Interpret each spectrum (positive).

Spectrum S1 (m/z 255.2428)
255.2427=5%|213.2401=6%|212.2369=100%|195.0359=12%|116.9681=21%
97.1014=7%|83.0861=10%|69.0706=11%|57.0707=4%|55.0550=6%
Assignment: Losses from the precursor: HNCO to 212.2369. Low-mass fragments fit 97.1014 C7H13+, 83.0861 C6H11+. Elutes at 4.3 min.

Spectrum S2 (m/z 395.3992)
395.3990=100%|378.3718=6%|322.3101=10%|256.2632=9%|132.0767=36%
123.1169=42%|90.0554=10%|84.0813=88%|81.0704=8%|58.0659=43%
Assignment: Tentatively N-(2,2,6,6-tetramethylpiperidin-4-yl)hexadecanamide, CCCCCCCCCCCCCCCC(=O)NC1CC(C)(C)NC(C)(C)C1 or a related isomer (C25H50N2O, [M+H]+). Class: Fatty Acyls. (p = 0.70). Elutes at 4.4 min.
Possible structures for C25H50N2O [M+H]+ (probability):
- 70% N-(2,2,6,6-tetramethylpiperidin-4-yl)hexadecanamide, CCCCCCCCCCCCCCCC(=O)NC1CC(C)(C)NC(C)(C)C1
- 30% other

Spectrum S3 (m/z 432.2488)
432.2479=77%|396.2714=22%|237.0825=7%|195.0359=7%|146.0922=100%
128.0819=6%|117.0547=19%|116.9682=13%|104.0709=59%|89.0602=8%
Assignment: Low-mass fragments fit 128.0819 C5H10N3O+, 117.0547 C5H9O3+, 104.0709 C4H10NO2+, 89.0602 C4H9O2+. Elutes at 4.3 min.

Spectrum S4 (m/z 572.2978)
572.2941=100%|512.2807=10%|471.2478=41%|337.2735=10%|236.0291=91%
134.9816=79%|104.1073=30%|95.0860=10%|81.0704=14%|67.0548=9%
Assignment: Main product ions: 236.0291 C5H12NNaO6P+, 134.9816 CH5NaO4P+. A weak lead: LPS 20:2, C26H48NO9P, [M+Na]+. (p = 0.58). Elutes at 4.3 min.

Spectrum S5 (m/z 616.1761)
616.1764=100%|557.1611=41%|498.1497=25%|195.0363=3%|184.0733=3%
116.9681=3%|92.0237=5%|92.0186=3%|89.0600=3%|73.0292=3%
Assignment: Low-mass fragments fit 89.0600 C4H9O2+. Elutes at 4.3 min.

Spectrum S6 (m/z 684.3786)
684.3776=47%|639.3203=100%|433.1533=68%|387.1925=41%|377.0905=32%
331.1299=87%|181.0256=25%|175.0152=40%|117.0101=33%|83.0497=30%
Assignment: Low-mass fragments fit 83.0497 C5H7O+. Elutes at 4.4 min.

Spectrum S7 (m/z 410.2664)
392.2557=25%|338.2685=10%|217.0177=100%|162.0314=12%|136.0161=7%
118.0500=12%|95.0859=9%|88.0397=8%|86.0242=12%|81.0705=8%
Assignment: Low-mass fragments fit 118.0500 C4H8NO3+, 95.0859 C7H11+, 88.0397 C3H6NO2+, 86.0242 C3H4NO2+, 81.0705 C6H9+. Elutes at 4.3 min.

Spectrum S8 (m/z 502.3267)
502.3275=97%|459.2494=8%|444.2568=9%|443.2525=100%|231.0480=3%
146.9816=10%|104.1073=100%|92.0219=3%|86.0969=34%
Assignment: C24H50NNaO6P+; most likely C24H50NO6P as [M+Na]+. No structure assigned. Class: Glycerophospholipids. (p = 0.99). Elutes at 4.3 min.

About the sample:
Sample origin: Homo sapiens
Acquired on: Q-Exactive MS
Study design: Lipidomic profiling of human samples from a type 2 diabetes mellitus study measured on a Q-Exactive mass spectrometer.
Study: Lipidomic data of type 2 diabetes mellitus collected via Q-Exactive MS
